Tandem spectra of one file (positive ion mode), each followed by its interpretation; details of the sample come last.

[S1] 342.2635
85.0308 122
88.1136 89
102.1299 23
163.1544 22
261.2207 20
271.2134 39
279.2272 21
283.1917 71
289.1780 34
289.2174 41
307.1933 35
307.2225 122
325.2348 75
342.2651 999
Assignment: Tentative composition C19H36NO4+. Elutes at 0.5 min.

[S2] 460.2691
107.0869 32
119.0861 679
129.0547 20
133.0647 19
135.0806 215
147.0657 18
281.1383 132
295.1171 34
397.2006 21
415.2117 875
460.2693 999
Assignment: Tentative composition C26H38NO6+. Estimated probability 0.59. Elutes at 0.5 min.
Fragment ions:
119.0861: C9H11+
135.0806: C9H11O+
281.1383: C15H21O5+
415.2117: C24H31O6+ loss of C2H7N
460.2693: C26H38NO6+ precursor

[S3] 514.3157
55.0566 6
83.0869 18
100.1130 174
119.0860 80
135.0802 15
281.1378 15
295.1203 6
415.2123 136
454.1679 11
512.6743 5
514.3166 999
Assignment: Candidate ion formulas, none certain: C30H44NO6+ (score 0.59, explains 78%). If C30H44NO6+: fragments: 415.2123 C24H31O6+, 281.1378 C15H21O5+, 135.0802 C9H11O+, 119.0860 C9H11+, 100.1130 C6H14N+. Elutes at 0.5 min.

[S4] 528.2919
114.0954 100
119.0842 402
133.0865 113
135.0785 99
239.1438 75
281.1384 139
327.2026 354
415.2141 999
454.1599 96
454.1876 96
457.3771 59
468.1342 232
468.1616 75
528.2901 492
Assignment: By mass alone: 133.0865 C6H13O3+. Elutes at 0.6 min.

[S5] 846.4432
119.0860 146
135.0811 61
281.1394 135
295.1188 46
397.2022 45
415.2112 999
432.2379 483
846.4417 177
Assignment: By mass alone: 135.0811 C9H11O+, 119.0860 C9H11+. Elutes at 0.6 min.

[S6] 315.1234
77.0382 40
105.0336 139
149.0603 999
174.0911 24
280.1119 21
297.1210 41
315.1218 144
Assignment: Likely Diethylene glycol dibenzoate, O=C(OCCOCCOC(=O)c1ccccc1)c1ccccc1 (C18H18O5, [M+H]+). Likely class: Benzene and substituted derivatives. Estimated probability 0.88. Elutes at 0.6 min.
Fragment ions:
105.0336: C7H5O+ benzoyl
149.0603: C9H9O2+ (piece *CCOC(=O)c1ccccc1)
315.1218: C18H19O5+ precursor
Structure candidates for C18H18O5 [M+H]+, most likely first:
Diethylene glycol dibenzoate, O=C(OCCOCCOC(=O)c1ccccc1)c1ccccc1 88%
something else 12%

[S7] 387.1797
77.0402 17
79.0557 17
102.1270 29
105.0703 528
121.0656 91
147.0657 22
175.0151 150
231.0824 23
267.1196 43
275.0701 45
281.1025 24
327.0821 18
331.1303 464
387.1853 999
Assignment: By mass alone: 121.0656 C8H9O+, 105.0703 C8H9+, 102.1270 C6H16N+. Elutes at 0.6 min.

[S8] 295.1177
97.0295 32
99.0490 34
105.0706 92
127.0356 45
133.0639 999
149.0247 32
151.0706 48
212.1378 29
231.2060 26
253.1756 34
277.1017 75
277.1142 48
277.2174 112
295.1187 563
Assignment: Composition C15H19O6+; not identified further. Another ion of the same compound would help confirm this. Elutes at 0.7 min.

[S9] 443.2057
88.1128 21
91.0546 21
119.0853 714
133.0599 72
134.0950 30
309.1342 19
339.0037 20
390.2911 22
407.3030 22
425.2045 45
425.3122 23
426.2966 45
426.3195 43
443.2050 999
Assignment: Tentative composition C25H31O7+. Another ion of the same compound would help confirm this. Estimated probability 0.55. Elutes at 0.7 min.
Fragment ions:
119.0853: C9H11+
443.2050: C25H31O7+ precursor

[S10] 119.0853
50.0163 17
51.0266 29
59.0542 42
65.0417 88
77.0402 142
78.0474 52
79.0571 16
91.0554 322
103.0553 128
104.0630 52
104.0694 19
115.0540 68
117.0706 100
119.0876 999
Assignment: By mass alone: 117.0706 C9H9+, 103.0553 C8H7+. Elutes at 0.7 min.

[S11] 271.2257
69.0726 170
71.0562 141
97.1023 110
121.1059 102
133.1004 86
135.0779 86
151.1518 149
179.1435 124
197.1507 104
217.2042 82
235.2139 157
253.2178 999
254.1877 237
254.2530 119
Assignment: Tentative composition C16H31O3+. Elutes at 0.7 min.

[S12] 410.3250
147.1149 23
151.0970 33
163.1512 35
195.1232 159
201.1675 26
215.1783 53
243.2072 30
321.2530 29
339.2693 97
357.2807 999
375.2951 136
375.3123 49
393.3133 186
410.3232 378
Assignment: [M+NH4]+ of C24H40O4; probably Deoxycholic acid, CC(CCC(=O)O)C1CCC2C3CCC4CC(O)CCC4(C)C3CC(O)C12C or a near isomer. Likely class: Steroids and steroid derivatives. A better scan would help confirm this. Estimated probability 0.70. Elutes at 0.7 min.
Fragment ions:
339.2693: C24H35O+ loss of H9NO3
357.2807: C24H37O2+ loss of 2 H2O + NH3
410.3232: C24H44NO4+ precursor
Structure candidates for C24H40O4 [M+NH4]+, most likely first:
Deoxycholic acid, CC(CCC(=O)O)C1CCC2C3CCC4CC(O)CCC4(C)C3CC(O)C12C 30%
ChenoDeoxyCholic acid, CC(CCC(=O)O)C1CCC2C3C(O)CC4CC(O)CCC4(C)C3CCC12C 6%
Hyodeoxycholic acid, CC(CCC(=O)O)C1CCC2C3CC(O)C4CC(O)CCC4(C)C3CCC12C 6%
CC(CCC(=O)O)C1CCC2C3CCC4CC(O)CCC4(C)C3C(O)CC12C 4%
1beta,3alpha-Dihydroxy-5beta-cholan-24-oic Acid, CC(CCC(=O)O)C1CCC2C3CCC4CC(O)CC(O)C4(C)C3CCC12C 3%
something else 51%

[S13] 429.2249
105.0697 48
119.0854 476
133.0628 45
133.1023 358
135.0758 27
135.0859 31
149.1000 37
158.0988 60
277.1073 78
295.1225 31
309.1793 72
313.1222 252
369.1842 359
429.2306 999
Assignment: By mass alone: 133.1023 C10H13+, 119.0854 C9H11+, 105.0697 C8H9+. Elutes at 0.7 min.

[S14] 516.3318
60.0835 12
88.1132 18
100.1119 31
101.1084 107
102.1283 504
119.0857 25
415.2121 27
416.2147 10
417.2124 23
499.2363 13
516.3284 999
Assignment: By mass alone: 102.1283 C6H16N+, 101.1084 C5H13N2+, 100.1119 C6H14N+. Elutes at 0.7 min.

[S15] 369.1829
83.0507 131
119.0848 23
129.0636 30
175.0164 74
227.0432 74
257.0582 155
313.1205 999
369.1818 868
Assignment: Tentative composition C21H25N2O4+. A better scan would help confirm this. Estimated probability 0.66. Elutes at 0.8 min.
Fragment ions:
313.1205: C17H17N2O4+ loss of C4H8
369.1818: C21H25N2O4+ precursor

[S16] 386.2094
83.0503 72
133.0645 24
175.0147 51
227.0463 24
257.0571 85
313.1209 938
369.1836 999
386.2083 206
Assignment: Tentative composition C19H33NO5P+. Estimated probability 0.57. Elutes at 0.8 min.
Fragment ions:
175.0147: C6H8O4P+
257.0571: C11H14O5P+
313.1209: C15H22O5P+ loss of C4H11N
369.1836: C19H30O5P+ loss of NH3
386.2083: C19H33NO5P+ precursor

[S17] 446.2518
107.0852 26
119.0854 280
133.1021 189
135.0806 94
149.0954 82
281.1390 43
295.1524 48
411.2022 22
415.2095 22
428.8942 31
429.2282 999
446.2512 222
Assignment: By mass alone: 133.1021 C10H13+, 119.0854 C9H11+. Elutes at 0.8 min.

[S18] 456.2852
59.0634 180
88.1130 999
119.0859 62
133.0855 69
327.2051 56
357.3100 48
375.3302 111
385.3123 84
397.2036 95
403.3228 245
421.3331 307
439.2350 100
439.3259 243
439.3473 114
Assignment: By mass alone: 119.0859 C9H11+, 88.1130 C5H14N+. Elutes at 0.8 min.

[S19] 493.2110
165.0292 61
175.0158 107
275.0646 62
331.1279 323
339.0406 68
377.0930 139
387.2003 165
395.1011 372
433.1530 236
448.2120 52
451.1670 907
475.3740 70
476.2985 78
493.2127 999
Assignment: Tentative composition C22H39O8P2+. Another ion of the same compound would help confirm this. Estimated probability 0.66. Elutes at 0.8 min.
Fragment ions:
175.0158: C6H8O4P+
339.0406: C11H17O8P2+
377.0930: C15H23O7P2+
395.1011: C15H25O8P2+ loss of C7H14
433.1530: C19H31O7P2+ loss of C3H8O
451.1670: C19H33O8P2+ loss of C3H6
493.2127: C22H39O8P2+ precursor

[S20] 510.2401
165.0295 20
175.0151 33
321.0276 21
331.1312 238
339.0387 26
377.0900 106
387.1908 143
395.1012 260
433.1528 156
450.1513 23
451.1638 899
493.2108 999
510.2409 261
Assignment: C22H42NO8P2+; most likely C22H38O8P2 as [M+NH4]+. No structure assigned. A better scan would help confirm this. Estimated probability 0.75. Elutes at 0.8 min.
Fragment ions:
395.1012: C15H25O8P2+
433.1528: C19H31O7P2+ loss of C3H11NO
451.1638: C19H33O8P2+ loss of C3H9N
493.2108: C22H39O8P2+ loss of NH3
510.2409: C22H42NO8P2+ precursor

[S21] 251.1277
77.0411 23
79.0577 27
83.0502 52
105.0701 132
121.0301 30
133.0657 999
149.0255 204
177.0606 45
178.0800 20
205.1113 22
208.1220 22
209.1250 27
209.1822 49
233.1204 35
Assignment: C14H19O4+; most likely C14H18O4 as [M+H]+. No structure assigned. A better scan would help confirm this. Estimated probability 0.79. Elutes at 0.9 min.
Fragment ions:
83.0502: C5H7O+
105.0701: C8H9+
133.0657: C9H9O+
Structure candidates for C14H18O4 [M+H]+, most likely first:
2-methylpropanoyloxymethyl 4-ethylbenzoate, CCc1ccc(C(=O)OCOC(=O)C(C)C)cc1 13%
something else 87%

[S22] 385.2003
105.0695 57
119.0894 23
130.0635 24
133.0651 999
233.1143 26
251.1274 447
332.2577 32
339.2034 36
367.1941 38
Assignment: C23H29O5+; most likely C23H28O5 as [M+H]+. No structure assigned. Estimated probability 0.85. Elutes at 0.9 min.
Fragment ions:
105.0695: C8H9+
133.0651: C9H9O+
251.1274: C14H19O4+

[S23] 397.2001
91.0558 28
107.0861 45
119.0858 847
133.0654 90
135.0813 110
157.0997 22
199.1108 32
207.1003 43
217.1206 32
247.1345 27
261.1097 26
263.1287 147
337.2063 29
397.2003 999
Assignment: Composition C24H29O5+; not identified further. Estimated probability 0.94. Elutes at 0.9 min.
Fragment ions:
107.0861: C8H11+
119.0858: C9H11+
133.0654: C9H9O+
135.0813: C9H11O+
263.1287: C15H19O4+
397.2003: C24H29O5+ precursor
Structure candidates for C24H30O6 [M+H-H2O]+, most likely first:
Dimethyldibenzylidene sorbitol, Cc1ccc(C2OC3COC(c4ccc(C)c(C)c4)OC3C(C(O)CO)O2)cc1C 21%
Cc1ccc(C)c(C2OC3COC(c4cc(C)ccc4C)OC3C(C(O)CO)O2)c1 4%
something else 75%

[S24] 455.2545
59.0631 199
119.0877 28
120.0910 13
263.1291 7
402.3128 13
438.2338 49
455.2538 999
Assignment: Composition C26H35N2O5+; not identified further. Another ion of the same compound would help confirm this. Elutes at 0.9 min.

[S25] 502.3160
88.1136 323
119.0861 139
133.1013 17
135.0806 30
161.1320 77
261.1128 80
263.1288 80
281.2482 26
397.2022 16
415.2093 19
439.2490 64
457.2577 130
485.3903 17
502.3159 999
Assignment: Precursor loses C2H7N to 457.2577. By mass alone: 161.1320 C12H17+, 133.1013 C10H13+, 119.0861 C9H11+. Elutes at 0.9 min.

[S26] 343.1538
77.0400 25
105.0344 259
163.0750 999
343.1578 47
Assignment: [M+H]+ of C20H22O5; best candidate, uncertain: Di(propylene glycol) dibenzoate, CC(COCC(C)OC(=O)c1ccccc1)OC(=O)c1ccccc1. Likely class: Benzene and substituted derivatives. Estimated probability 0.69. Elutes at 0.9 min.
Fragment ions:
105.0344: C7H5O+
163.0750: C10H11O2+
343.1578: C20H23O5+ precursor
Structure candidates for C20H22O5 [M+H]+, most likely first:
Di(propylene glycol) dibenzoate, CC(COCC(C)OC(=O)c1ccccc1)OC(=O)c1ccccc1 69%
2-(2-benzoyloxypropoxy)propyl benzoate, CC(COC(=O)c1ccccc1)OCC(C)OC(=O)c1ccccc1 9%
3-(3-benzoyloxypropoxy)propyl benzoate, O=C(OCCCOCCCOC(=O)c1ccccc1)c1ccccc1 8%
2-(1-benzoyloxypropan-2-yloxy)propyl benzoate, CC(COC(=O)c1ccccc1)OC(C)COC(=O)c1ccccc1 8%
something else 6%

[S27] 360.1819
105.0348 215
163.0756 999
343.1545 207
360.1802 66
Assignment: Tentatively Di(propylene glycol) dibenzoate, CC(COCC(C)OC(=O)c1ccccc1)OC(=O)c1ccccc1 or a related isomer (C20H22O5, [M+NH4]+). Estimated probability 0.58. Elutes at 0.9 min.
Fragment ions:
163.0756: C10H11O2+
343.1545: C20H23O5+ loss of NH3
360.1802: C20H26NO5+ precursor
Structure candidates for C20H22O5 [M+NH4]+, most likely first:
Di(propylene glycol) dibenzoate, CC(COCC(C)OC(=O)c1ccccc1)OC(=O)c1ccccc1 40%
3-(3-benzoyloxypropoxy)propyl benzoate, O=C(OCCCOCCCOC(=O)c1ccccc1)c1ccccc1 8%
2-(2-benzoyloxypropoxy)propyl benzoate, CC(COC(=O)c1ccccc1)OCC(C)OC(=O)c1ccccc1 4%
2-(1-benzoyloxypropan-2-yloxy)propyl benzoate, CC(COC(=O)c1ccccc1)OC(C)COC(=O)c1ccccc1 3%
something else 45%

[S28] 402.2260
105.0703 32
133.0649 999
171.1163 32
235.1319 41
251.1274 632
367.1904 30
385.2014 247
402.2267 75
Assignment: Tentative composition C23H32NO5+. Estimated probability 0.67. Elutes at 0.9 min.
Fragment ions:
133.0649: C9H9O+
235.1319: C14H19O3+
251.1274: C14H19O4+
385.2014: C23H29O5+ loss of NH3
402.2267: C23H32NO5+ precursor

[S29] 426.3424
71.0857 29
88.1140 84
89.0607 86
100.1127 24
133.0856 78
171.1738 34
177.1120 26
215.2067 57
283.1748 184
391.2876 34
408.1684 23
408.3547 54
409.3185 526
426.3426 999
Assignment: C21H48NO7+; most likely C21H44O7 as [M+NH4]+. No structure assigned. Likely class: Organooxygen compounds. Estimated probability 0.88. Elutes at 0.9 min.
Fragment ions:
71.0857: C5H11+
89.0607: C4H9O2+
133.0856: C6H13O3+
171.1738: C11H23O+
177.1120: C8H17O4+
283.1748: C12H27O7+
409.3185: C21H45O7+ loss of NH3
426.3426: C21H48NO7+ precursor
Structure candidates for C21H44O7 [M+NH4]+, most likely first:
CCCCCCCCCOCCOCCOCCOCCOCCOCCO 45%
something else 55%

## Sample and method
Organism: Homo sapiens
Clinical group: healthy control
Material: plasma
Method: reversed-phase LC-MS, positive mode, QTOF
Treatment: rest
Title: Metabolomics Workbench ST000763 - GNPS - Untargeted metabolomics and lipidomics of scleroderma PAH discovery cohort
